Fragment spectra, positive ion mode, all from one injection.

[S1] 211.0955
105.0323 / 293 [C7H5O+ benzoyl]
106.0371 / 45
149.0593 / 999 [C9H9O2+ (piece *CCOC(=O)c1ccccc1)]
150.0618 / 103
193.1244 / 23
211.0947 / 38 [C11H15O4+ precursor]
Interpretation: Likely 2-(2-Hydroxyethoxy)ethyl benzoate, O=C(OCCOCCO)c1ccccc1 (C11H14O4, [M+H]+). Likely class: Benzene and substituted derivatives. (p = 0.76). Elutes at 3.3 min.
Structure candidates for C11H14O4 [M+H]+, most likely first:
- 2-(2-Hydroxyethoxy)ethyl benzoate, O=C(OCCOCCO)c1ccccc1, p=0.76
- other, p=0.24

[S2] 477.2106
151.0329 / 98
165.0528 / 111 [C9H9O3+]
225.0987 / 101
233.0803 / 152 [C13H13O4+]
237.0945 / 189 [C9H17O7+]
247.1496 / 90
251.1040 / 183 [C17H15O2+]
261.1280 / 132 [C19H17O+]
267.1615 / 118
279.1361 / 565 [C19H19O2+ (C6H14O7 lost)]
280.1409 / 263
297.1472 / 999 [C19H21O3+ (C6H12O6 lost)]
298.1514 / 264
315.1529 / 136
Interpretation: Ion formula probably C25H33O9+. (p = 0.90). Elutes at 3.3 min.

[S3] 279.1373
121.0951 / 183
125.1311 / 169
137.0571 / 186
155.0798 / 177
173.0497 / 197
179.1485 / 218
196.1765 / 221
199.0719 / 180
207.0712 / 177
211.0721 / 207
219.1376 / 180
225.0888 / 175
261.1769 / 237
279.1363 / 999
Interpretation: Small ions: 125.1311 C9H17+. Elutes at 3.3 min.

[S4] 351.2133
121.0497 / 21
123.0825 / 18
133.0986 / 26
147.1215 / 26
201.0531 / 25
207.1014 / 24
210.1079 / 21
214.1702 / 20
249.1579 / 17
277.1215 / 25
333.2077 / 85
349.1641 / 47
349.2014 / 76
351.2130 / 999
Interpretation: Ion formula probably C20H31O5+. This scan alone may not settle the call. Elutes at 3.4 min.

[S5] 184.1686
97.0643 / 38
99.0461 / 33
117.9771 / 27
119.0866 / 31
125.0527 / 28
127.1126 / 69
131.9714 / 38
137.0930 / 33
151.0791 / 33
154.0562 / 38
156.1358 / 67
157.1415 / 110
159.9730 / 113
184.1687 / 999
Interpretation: Ion formula C11H22NO+; adduct and structure open. This scan alone may not settle the call. Elutes at 3.3 min.

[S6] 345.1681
137.0619 / 234
143.1040 / 77
161.0608 / 79
163.0741 / 430 [C10H11O2+ (C10H14O3 lost)]
167.1126 / 72
181.0487 / 999 [C9H9O4+ (C11H16O lost)]
187.0732 / 102 [C12H11O2+ (C8H14O3 lost)]
236.1271 / 76
295.1335 / 142 [C19H19O3+ (CH6O2 lost)]
325.0822 / 155
326.1650 / 76
327.1508 / 198
327.1764 / 122
343.1020 / 128
Interpretation: C20H25O5+; most likely C20H24O5 as [M+H]+. No structure assigned. (p = 0.81). Elutes at 3.3 min.
Structure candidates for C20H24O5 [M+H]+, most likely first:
- 3,4-Divanillyltetrahydrofuran, COc1cc(CC2COCC2Cc2ccc(O)c(OC)c2)ccc1O, p=0.10
- other, p=0.90

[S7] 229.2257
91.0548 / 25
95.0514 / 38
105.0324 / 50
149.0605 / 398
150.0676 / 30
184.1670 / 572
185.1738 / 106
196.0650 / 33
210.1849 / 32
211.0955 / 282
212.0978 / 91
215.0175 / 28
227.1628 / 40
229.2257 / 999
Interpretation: Ion formula C13H29N2O+; adduct and structure open. Some main peaks are unassigned, so the spectrum may be mixed. Elutes at 3.3 min.

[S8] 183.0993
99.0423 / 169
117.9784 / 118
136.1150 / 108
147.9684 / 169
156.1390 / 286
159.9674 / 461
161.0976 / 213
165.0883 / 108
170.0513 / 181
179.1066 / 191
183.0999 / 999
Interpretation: Likely inorganic or metal-containing ion. This scan alone may not settle the call. (p = 0.72). Elutes at 3.4 min.

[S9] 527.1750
181.0490 / 999 [C9H9O4+]
182.0527 / 104
185.0804 / 259 [C9H13O4+]
186.0815 / 22
199.0595 / 108 [C9H11O5+]
325.0905 / 64 [C15H17O8+]
343.1017 / 166 [C15H19O9+ (C9H12O4 lost)]
344.1024 / 25
Interpretation: [M+H]+ of C24H30O13; a weak lead is COc1cc(C(=O)OCC2OC(Oc3cc(OC)c(OC)c(OC)c3)C(O)C(O)C2O)cc(OC)c1O or something close to it. (p = 0.53). Elutes at 3.2 min.
Structure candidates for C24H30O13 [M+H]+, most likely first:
- COc1cc(C(=O)OCC2OC(Oc3cc(OC)c(OC)c(OC)c3)C(O)C(O)C2O)cc(OC)c1O, p=0.12
- COc1cc(OC)c(OC2OC(COC(=O)c3cc(OC)c(O)c(OC)c3)C(O)C(O)C2O)c(OC)c1 (in silico), p=0.04
- other, p=0.84

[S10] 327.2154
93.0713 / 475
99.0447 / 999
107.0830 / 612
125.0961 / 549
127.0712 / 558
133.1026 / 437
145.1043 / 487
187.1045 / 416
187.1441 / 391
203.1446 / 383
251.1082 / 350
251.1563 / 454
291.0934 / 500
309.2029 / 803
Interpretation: Ion formula probably C18H31O5+. Some main peaks are unassigned, so the spectrum may be mixed. Elutes at 3.4 min.

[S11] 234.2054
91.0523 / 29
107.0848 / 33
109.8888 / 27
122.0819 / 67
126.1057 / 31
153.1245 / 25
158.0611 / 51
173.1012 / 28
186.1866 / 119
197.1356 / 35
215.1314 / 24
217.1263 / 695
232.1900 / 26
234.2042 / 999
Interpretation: Ion formula C12H28NO3+; adduct and structure open. This scan alone may not settle the call. Elutes at 3.4 min.

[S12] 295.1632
109.0992 / 36
116.1088 / 36
127.0714 / 35
135.1179 / 35
157.1192 / 40
199.1437 / 38 [C10H19N2O2+ (C5H4O2 lost)]
209.1210 / 53
277.1188 / 56
277.1555 / 643 [C15H21N2O3+ (H2O lost)]
278.1544 / 139
279.1576 / 47
293.1676 / 81
293.2127 / 37
295.1645 / 999 [C15H23N2O4+ precursor]
Interpretation: C15H23N2O4+; most likely C15H22N2O4 as [M+H]+. No structure assigned. This scan alone may not settle the call. (p = 0.78). Elutes at 3.4 min.

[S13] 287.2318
184.1684 / 999 [C11H22NO+ (C4H9NO2 lost)]
185.1721 / 104
287.2314 / 136 [C15H31N2O3+ precursor]
Interpretation: C15H31N2O3+; most likely C15H30N2O3 as [M+H]+. No structure assigned. Likely class: Carboxylic acids and derivatives. (p = 0.81). Elutes at 3.2 min.

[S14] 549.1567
107.0455 / 23 [C5H8NaO+]
143.0714 / 26
181.0493 / 152 [C9H9O4+]
233.0761 / 43 [C11H14NaO4+]
241.0910 / 26 [C8H17O8+]
283.1407 / 23
291.0424 / 25
299.1073 / 23
337.1046 / 320 [C18H18NaO5+]
337.1919 / 53
338.1042 / 111
533.3041 / 34
547.1658 / 22
549.1563 / 999 [C24H30NaO13+ precursor]
Interpretation: Ion formula probably C24H30NaO13+. This scan alone may not settle the call. (p = 0.79). Elutes at 3.3 min.

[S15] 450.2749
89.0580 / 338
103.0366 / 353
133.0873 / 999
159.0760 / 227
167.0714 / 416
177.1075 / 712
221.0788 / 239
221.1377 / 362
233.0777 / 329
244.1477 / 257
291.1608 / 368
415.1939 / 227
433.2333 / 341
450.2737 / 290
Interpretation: Small ions: 89.0580 C4H9O2+. Elutes at 3.4 min.

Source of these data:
Organism: Homo sapiens
MS platform: maXis
Preparation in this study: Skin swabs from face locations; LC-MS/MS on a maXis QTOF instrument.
This injection: treatment: Colgate facial cleanser; time: day 1, 4 hours after first use; material: facial skin swab
Dataset: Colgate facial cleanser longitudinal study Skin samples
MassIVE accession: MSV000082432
